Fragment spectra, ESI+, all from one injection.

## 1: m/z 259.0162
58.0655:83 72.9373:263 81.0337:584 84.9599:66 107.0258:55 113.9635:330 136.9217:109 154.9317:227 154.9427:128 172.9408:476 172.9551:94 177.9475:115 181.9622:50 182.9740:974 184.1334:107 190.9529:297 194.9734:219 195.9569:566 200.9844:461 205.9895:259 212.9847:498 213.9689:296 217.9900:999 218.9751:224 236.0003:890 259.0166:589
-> Reads as inorganic or metal-containing ion. Elutes at 3.0 min.

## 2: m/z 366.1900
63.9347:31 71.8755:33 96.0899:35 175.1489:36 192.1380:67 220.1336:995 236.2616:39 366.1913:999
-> Tentative composition C19H28NO6+. A better scan would help confirm this. Elutes at 3.0 min.
Peaks:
192.1380 C12H18NO+
220.1336 C13H18NO2+
366.1913 precursor

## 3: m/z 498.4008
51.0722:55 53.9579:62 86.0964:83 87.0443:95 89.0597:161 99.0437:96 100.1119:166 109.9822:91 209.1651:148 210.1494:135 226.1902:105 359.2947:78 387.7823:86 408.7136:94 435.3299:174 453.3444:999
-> Tentative composition C26H52N5O4+. Elutes at 3.0 min.
Peaks:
86.0964 C5H12N+
87.0443 C4H7O2+
99.0437 C5H7O2+
100.1119 C6H14N+
209.1651 C12H21N2O+
210.1494 C12H20NO2+
453.3444 C24H45N4O4+
Chance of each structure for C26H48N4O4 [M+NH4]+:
0.17 O=C1CCCCCCC(=O)NCCCCCCNC(=O)CCCCC(=O)NCCCCCCN1 (in silico)
0.83 other

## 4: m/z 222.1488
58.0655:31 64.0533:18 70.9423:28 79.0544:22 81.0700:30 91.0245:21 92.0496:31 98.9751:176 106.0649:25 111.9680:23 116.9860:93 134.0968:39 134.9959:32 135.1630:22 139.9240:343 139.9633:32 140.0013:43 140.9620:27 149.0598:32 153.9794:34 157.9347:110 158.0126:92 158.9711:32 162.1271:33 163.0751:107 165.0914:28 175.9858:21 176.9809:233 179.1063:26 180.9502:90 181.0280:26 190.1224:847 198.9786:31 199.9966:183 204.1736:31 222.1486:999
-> Tentative composition C13H20NO2+. A better scan would help confirm this. Elutes at 3.0 min.

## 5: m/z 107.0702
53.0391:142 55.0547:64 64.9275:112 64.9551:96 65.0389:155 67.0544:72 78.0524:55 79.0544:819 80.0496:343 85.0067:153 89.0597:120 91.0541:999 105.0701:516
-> The ion is C4H11O3+. A better scan would help confirm this. Much of the strong signal is not assigned to this ion. Elutes at 3.0 min.

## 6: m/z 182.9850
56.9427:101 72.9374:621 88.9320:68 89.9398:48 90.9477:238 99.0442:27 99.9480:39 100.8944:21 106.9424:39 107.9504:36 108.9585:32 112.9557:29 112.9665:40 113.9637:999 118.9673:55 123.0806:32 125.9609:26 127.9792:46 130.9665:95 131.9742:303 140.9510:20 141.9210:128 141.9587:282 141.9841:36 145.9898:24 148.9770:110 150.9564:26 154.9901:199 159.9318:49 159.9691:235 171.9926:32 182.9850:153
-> Reads as inorganic or metal-containing ion. Elutes at 3.1 min.

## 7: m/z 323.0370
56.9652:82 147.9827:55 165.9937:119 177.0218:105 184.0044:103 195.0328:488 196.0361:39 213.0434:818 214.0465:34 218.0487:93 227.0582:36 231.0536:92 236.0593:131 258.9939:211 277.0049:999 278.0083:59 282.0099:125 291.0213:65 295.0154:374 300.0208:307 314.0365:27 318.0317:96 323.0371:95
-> Likely calcium adduct ion: CaC12H15N2O4S+. Elutes at 3.1 min.

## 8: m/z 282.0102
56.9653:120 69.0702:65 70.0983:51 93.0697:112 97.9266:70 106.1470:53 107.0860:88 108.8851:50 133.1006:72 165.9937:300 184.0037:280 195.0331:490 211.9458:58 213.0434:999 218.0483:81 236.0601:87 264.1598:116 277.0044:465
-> Likely calcium adduct ion: CaC10H12NO4S+. Elutes at 3.1 min.

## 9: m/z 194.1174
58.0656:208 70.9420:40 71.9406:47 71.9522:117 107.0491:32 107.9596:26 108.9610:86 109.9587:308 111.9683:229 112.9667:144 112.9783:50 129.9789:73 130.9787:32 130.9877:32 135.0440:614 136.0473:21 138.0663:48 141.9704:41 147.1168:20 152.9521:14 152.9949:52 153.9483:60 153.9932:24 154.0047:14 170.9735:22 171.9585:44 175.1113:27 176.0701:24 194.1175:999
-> The ion is C11H16NO2+. Elutes at 3.1 min.

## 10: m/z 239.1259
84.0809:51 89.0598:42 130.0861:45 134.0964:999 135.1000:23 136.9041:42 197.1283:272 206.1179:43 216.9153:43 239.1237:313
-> Low-mass fragments fit 134.0964 C9H12N+, 84.0809 C5H10N+. No formula scored well. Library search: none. Elutes at 3.1 min.

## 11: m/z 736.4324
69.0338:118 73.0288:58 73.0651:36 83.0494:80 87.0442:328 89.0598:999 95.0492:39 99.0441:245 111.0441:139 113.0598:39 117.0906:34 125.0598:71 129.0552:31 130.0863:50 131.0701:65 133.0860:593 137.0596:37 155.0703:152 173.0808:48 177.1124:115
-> Ion C32H66NO17+, likely [M+NH4]+ of C32H62O17; structure open. Elutes at 3.2 min.
Peaks:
69.0338 C4H5O+
73.0288 C3H5O2+
83.0494 C5H7O+
87.0442 C4H7O2+
89.0598 C4H9O2+
99.0441 C5H7O2+
111.0441 C6H7O2+
125.0598 C7H9O2+
131.0701 C6H11O3+
133.0860 C6H13O3+
155.0703 C8H11O3+
173.0808 C8H13O4+
177.1124 C8H17O4+
Chance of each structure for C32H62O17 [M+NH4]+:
0.12 OCCOCCOCCOCCOCCOCCOCCOC1COC2C(OCCOCCOCCOCCOCCOCCO)COC12 (in silico)
0.88 other

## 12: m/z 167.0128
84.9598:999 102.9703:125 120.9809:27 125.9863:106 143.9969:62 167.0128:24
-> Reads as inorganic or metal-containing ion. Elutes at 3.2 min.

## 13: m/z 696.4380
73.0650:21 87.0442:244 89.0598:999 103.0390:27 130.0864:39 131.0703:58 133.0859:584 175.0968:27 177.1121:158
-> [M+NH4]+ of C30H62O16, probably HO-PEG15-OH, OCCOCCOCCOCCOCCOCCOCCOCCOCCOCCOCCOCCOCCOCCOCCO. Likely class: Organooxygen compounds. Elutes at 3.2 min.
Peaks:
87.0442 C4H7O2+
89.0598 C4H9O2+ from *CCOCCO
131.0703 C6H11O3+
133.0859 C6H13O3+ from *CCOCCOCCO
177.1121 C8H17O4+ from *CCOCCOCCOCCO
Chance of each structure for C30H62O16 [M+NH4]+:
0.89 HO-PEG15-OH, OCCOCCOCCOCCOCCOCCOCCOCCOCCOCCOCCOCCOCCOCCOCCO
0.11 other

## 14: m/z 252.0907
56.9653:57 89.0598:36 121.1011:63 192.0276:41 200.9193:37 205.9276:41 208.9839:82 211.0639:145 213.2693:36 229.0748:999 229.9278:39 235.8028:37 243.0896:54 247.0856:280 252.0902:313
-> Reads as metal adduct ion. Elutes at 3.2 min.

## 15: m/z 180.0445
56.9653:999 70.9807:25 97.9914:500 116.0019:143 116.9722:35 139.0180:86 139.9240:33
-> Likely calcium adduct ion: CaC6H10N3O+. Elutes at 3.2 min.

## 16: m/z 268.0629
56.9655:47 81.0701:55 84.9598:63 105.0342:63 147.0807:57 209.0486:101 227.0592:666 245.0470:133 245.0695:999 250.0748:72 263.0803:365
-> Reads as metal adduct ion. Elutes at 3.2 min.

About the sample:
Species: Mus musculus
Mass spectrometer: Q Exactive
Study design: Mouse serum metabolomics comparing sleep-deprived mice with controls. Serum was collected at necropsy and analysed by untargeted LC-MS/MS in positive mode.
This injection: extract: methanol-water (4:1); treatment: control (no sleep deprivation); method: C18 reverse phase, positive mode, Q Exactive; material: serum; health: healthy; strain: C57BL/6N
Title: ONR Primary - plasma
Keywords: sleep, GNPS, plasma, metabolomics
